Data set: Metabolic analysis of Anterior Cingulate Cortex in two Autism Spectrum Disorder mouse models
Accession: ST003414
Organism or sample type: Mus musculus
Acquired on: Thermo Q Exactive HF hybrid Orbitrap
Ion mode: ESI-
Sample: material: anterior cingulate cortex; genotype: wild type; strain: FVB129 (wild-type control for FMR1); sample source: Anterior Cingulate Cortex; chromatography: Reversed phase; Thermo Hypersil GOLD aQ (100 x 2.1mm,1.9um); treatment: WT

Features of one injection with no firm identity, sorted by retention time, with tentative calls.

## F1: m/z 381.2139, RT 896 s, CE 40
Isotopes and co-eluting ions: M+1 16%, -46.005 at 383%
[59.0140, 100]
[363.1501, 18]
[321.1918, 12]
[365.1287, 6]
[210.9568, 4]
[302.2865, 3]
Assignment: Ion formula probably C17H33O9-. A better scan would help confirm this.
Fragment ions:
  m/z 59.0140 C2H3O2-
  m/z 321.1918 C15H29O7- (C2H4O2 lost)

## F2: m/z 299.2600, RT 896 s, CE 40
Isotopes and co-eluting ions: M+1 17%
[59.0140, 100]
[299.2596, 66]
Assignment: Ion formula probably C18H35O3-. Possibly formed in the source.
Fragment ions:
  m/z 59.0140 C2H3O2-
  m/z 299.2596 C18H35O3- precursor

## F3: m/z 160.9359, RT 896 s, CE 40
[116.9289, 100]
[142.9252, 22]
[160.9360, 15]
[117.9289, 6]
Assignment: Reads as inorganic or metal-containing ion.

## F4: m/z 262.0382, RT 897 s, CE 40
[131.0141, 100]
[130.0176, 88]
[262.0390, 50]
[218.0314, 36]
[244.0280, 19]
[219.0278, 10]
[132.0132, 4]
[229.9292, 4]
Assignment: Reads as metal adduct ion.

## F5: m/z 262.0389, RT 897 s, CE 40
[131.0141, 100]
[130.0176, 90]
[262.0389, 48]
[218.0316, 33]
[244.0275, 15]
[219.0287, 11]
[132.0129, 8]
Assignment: Reads as metal adduct ion.

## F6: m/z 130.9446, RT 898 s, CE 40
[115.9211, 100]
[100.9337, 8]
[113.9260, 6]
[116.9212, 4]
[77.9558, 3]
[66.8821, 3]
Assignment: Reads as inorganic or metal-containing ion.

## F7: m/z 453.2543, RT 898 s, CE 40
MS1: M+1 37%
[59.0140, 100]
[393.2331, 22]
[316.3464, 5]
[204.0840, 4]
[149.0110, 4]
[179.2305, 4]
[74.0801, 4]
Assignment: Precursor loses C2H4O2 to 393.2331.

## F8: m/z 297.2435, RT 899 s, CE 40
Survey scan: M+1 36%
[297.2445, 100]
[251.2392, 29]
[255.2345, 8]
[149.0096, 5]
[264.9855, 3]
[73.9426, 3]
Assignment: Ion formula probably C18H33O3-.
Fragment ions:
  m/z 251.2392 C17H31O- (CH2O2 lost)
  m/z 255.2345 C16H31O2- (C2H2O lost)
  m/z 297.2445 C18H33O3- precursor

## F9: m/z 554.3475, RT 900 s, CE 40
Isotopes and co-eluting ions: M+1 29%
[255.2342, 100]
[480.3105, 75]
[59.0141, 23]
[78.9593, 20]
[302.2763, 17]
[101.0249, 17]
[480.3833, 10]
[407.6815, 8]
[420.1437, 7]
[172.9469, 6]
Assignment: Likely the lipid LPC 16:0 (C24H50NO7P, [M+CH3COO]-).
Fragment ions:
  m/z 59.0141 C2H3O2-
  m/z 78.9593 O3P-
  m/z 101.0249 C4H5O3-
  m/z 255.2342 C16H31O2-
  m/z 480.3105 C23H47NO7P- (C3H6O2 lost)

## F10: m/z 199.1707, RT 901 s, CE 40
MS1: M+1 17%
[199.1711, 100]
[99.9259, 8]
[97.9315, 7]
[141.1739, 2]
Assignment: Ion formula probably C12H23O2-.

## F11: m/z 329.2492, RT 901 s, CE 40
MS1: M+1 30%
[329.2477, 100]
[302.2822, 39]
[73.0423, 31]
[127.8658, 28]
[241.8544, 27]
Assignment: Ion formula probably C22H33O2-. Much of the strong signal is not assigned to this ion.

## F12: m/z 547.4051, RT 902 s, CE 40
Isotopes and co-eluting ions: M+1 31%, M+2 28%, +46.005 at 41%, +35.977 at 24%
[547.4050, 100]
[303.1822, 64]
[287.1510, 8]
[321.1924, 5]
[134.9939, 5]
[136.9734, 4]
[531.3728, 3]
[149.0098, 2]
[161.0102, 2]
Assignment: Formula candidates: C30H59O6S- 0.35.

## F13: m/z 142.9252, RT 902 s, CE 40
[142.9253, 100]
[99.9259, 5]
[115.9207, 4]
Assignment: Ion formula probably C3BrN2-.

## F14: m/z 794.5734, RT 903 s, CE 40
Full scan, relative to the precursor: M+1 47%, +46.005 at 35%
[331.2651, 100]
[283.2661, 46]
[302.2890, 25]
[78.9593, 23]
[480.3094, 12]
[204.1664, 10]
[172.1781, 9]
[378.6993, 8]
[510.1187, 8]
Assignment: Tentatively the lipid PE 40:4 (C45H82NO8P, [M-H]-).
Fragment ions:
  m/z 78.9593 O3P-
  m/z 331.2651 C22H35O2-
  m/z 480.3094 C23H47NO7P-

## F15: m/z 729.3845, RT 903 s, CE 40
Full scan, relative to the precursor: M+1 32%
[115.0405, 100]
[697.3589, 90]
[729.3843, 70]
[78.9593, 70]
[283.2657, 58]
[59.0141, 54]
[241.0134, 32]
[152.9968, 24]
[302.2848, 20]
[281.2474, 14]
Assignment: Precursor loses CH4O to 697.3589.

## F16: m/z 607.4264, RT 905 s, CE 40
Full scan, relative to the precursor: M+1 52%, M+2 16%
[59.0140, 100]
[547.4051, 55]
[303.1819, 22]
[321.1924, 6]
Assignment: Precursor loses C2H4O2 to 547.4051.

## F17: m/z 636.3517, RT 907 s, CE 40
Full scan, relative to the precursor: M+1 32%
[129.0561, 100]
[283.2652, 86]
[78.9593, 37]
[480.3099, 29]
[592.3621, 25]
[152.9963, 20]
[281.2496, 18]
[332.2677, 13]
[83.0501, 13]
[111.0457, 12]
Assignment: Tentatively the lipid PS 24:1;O (C30H56NO11P, [M-H]-). A better scan would help confirm this.
Fragment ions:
  m/z 78.9593 O3P-
  m/z 83.0501 C5H7O-
  m/z 111.0457 C6H7O2-
  m/z 129.0561 C6H9O3-
  m/z 152.9963 C3H6O5P-
  m/z 281.2496 C18H33O2-
  m/z 283.2652 C18H35O2-
  m/z 480.3099 C23H47NO7P-
  m/z 592.3621 C29H55NO9P- (CO2 lost)

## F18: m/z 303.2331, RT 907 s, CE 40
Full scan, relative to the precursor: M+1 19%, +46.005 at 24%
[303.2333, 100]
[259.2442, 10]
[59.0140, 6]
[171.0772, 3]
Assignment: Ion formula probably C20H31O2-.
Fragment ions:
  m/z 59.0140 C2H3O2-
  m/z 259.2442 C19H31- (CO2 lost)
  m/z 303.2333 C20H31O2- precursor

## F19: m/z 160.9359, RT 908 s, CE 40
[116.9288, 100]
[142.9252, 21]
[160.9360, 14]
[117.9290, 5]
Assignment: Reads as inorganic or metal-containing ion.

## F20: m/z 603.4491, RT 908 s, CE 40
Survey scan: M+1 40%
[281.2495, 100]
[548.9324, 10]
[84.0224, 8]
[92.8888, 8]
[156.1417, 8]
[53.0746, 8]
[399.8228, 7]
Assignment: Formula candidates: C33H63O9- 0.70.

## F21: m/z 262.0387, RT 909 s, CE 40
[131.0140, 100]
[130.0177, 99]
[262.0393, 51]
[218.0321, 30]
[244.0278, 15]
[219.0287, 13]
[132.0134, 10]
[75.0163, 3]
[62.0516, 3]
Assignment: Reads as metal adduct ion.

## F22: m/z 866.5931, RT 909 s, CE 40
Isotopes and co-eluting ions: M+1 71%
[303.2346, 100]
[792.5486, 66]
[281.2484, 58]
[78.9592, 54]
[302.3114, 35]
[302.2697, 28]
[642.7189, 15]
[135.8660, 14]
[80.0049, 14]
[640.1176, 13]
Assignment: C48H85NO10P-; most likely C46H82NO8P as [M+CH3COO]-. No structure assigned.

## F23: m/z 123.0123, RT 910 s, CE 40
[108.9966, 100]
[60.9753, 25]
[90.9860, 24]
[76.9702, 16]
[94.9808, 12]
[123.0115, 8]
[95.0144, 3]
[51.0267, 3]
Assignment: Ion formula probably C3H7O3S-.
Fragment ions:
  m/z 60.9753 CHOS- (C2H6O2 lost)
  m/z 76.9702 CHO2S- (C2H6O lost)
  m/z 90.9860 C2H3O2S- (CH4O lost)
  m/z 94.9808 CH3O3S- (C2H4 lost)
  m/z 108.9966 C2H5O3S- (CH2 lost)
  m/z 123.0115 C3H7O3S- precursor

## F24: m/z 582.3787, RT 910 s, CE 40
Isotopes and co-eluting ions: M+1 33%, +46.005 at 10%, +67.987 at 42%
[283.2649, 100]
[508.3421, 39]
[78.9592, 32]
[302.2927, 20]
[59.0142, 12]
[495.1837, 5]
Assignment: Tentatively the lipid LPC 18:0 (C26H54NO7P, [M+CH3COO]-).
Fragment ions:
  m/z 59.0142 C2H3O2-
  m/z 78.9592 O3P-
  m/z 283.2649 C18H35O2-
  m/z 508.3421 C25H51NO7P- (C3H6O2 lost)

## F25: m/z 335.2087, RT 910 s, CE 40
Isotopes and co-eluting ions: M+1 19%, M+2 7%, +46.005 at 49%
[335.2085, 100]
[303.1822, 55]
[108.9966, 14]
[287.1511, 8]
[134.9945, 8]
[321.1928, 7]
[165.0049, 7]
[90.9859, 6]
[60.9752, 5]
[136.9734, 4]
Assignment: Ion formula probably C16H31O7-. This ion alone may not settle the call.
Fragment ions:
  m/z 134.9945 C3H3O6-
  m/z 136.9734 C2HO7-
  m/z 165.0049 C4H5O7-
  m/z 287.1511 C14H23O6- (C2H8O lost)
  m/z 303.1822 C15H27O6- (CH4O lost)
  m/z 321.1928 C15H29O7- (CH2 lost)
  m/z 335.2085 C16H31O7- precursor

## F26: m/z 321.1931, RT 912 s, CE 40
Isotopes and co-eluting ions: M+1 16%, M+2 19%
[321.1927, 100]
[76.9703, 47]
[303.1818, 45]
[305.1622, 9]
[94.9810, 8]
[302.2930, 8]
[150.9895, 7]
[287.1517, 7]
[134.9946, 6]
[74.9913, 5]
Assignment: Ion formula probably C15H29O7-. This ion alone may not settle the call.
Fragment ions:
  m/z 134.9946 C3H3O6-
  m/z 150.9895 C3H3O7-
  m/z 287.1517 C14H23O6- (CH6O lost)
  m/z 303.1818 C15H27O6- (H2O lost)
  m/z 305.1622 C14H25O7- (CH4 lost)
  m/z 321.1927 C15H29O7- precursor

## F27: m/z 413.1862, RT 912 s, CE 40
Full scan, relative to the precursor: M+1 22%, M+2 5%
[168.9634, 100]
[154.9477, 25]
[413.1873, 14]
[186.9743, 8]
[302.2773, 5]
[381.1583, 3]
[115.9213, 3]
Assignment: Formula candidates: C17H33O9S- 0.13.

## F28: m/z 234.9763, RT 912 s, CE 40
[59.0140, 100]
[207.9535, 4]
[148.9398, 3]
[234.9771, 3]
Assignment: Formula candidates: C6H4ClN2O6- 0.09.

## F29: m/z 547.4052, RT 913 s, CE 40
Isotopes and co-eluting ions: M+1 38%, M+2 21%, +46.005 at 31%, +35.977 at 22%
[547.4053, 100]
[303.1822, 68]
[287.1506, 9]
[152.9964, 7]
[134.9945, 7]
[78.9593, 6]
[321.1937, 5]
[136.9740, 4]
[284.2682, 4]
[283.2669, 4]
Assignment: Formula candidates: C30H59O6S- 0.35.

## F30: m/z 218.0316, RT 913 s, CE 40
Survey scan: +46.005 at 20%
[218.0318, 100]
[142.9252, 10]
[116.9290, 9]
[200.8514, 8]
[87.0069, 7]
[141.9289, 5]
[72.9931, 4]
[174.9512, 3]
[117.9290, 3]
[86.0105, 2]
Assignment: Reads as inorganic or metal-containing ion.

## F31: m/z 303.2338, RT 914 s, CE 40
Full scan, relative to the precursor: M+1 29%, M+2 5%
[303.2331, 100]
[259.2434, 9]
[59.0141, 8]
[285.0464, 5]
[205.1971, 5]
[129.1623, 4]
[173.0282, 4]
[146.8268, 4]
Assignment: C20H31O2-; most likely C20H32O2 as [M-H]-. No structure assigned. Likely class: Fatty Acyls.
Fragment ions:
  m/z 59.0141 C2H3O2-
  m/z 205.1971 C15H25- (C5H6O2 lost)
  m/z 259.2434 C19H31- (CO2 lost)
  m/z 303.2331 C20H31O2- precursor

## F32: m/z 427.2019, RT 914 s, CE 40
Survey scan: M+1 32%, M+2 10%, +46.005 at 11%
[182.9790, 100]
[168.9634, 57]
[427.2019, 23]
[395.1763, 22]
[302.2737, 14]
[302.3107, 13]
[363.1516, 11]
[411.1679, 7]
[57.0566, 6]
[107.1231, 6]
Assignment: Formula candidates: C18H35O9S- 0.15. Precursor loses CH4O to 395.1763.

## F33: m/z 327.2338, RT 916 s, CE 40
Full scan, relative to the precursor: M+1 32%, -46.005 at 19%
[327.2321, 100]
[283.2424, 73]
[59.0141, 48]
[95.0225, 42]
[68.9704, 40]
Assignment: Ion formula probably C22H31O2-. A better scan would help confirm this.

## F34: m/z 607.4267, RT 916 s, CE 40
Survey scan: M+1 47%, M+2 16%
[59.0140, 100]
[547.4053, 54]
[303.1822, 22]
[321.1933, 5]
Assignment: Precursor loses C2H4O2 to 547.4053.
